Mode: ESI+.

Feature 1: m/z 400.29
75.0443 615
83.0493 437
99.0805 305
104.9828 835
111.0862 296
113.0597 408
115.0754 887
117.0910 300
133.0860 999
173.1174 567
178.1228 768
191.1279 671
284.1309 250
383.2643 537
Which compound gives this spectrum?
By mass alone: 173.1174 C9H17O3+, 133.0860 C6H13O3+, 117.0910 C6H13O2+, 115.0754 C6H11O2+, 113.0597 C6H9O2+, 99.0805 C6H11O+, 83.0493 C5H7O+, 75.0443 C3H7O2+. tR 5.1 min.

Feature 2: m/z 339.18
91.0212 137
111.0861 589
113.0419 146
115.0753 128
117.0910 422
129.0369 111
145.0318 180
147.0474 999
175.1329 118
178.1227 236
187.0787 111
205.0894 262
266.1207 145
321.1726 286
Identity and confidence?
By mass alone: 117.0910 C6H13O2+, 115.0753 C6H11O2+. tR 5.2 min.

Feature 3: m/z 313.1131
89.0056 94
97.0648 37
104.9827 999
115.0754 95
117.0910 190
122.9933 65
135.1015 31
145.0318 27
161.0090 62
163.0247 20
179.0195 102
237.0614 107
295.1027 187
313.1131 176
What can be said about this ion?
By mass alone: 117.0910 C6H13O2+, 115.0754 C6H11O2+. tR 5.3 min.

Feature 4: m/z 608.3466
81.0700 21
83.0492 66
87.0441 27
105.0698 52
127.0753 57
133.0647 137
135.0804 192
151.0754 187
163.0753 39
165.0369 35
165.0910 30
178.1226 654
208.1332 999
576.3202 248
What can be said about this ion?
By mass alone: 127.0753 C7H11O2+, 105.0698 C8H9+, 83.0492 C5H7O+. tR 5.3 min.

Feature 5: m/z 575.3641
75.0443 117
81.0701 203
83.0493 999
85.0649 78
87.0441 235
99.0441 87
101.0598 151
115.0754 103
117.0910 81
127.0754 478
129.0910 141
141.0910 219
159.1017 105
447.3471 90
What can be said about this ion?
By mass alone: 159.1017 C8H15O3+, 141.0910 C8H13O2+, 129.0910 C7H13O2+, 127.0754 C7H11O2+, 117.0910 C6H13O2+, 115.0754 C6H11O2+, 101.0598 C5H9O2+, 99.0441 C5H7O2+, 87.0441 C4H7O2+, 85.0649 C5H9O+, 83.0493 C5H7O+, 81.0701 C6H9+, 75.0443 C3H7O2+. tR 5.3 min.

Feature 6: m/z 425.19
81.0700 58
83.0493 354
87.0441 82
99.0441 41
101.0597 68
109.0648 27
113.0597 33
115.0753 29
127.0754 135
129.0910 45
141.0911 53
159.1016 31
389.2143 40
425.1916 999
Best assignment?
By mass alone: 159.1016 C8H15O3+, 141.0911 C8H13O2+, 129.0910 C7H13O2+, 127.0754 C7H11O2+, 115.0753 C6H11O2+, 113.0597 C6H9O2+, 109.0648 C7H9O+, 101.0597 C5H9O2+, 99.0441 C5H7O2+, 87.0441 C4H7O2+, 83.0493 C5H7O+, 81.0700 C6H9+. tR 5.3 min.

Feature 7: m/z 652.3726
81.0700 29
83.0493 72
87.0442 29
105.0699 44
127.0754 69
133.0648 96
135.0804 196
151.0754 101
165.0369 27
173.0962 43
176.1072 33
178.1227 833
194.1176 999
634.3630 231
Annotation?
By mass alone: 135.0804 C9H11O+, 127.0754 C7H11O2+, 83.0493 C5H7O+. tR 5.3 min.

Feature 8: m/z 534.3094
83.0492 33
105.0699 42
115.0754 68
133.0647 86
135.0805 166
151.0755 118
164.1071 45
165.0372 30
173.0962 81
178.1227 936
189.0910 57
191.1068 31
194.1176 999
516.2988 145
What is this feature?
By mass alone: 135.0805 C9H11O+, 115.0754 C6H11O2+. tR 5.3 min.

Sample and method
Source given for the study: environmental samples
Instrument: Q Exactive
Preparation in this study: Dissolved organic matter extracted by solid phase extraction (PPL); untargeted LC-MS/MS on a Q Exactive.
Extract: solid phase extraction PPL
Material: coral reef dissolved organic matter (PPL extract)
Setting: coral reef incubation experiment
Data set: Coral reef DOM - REACTOME Hawaii 2017
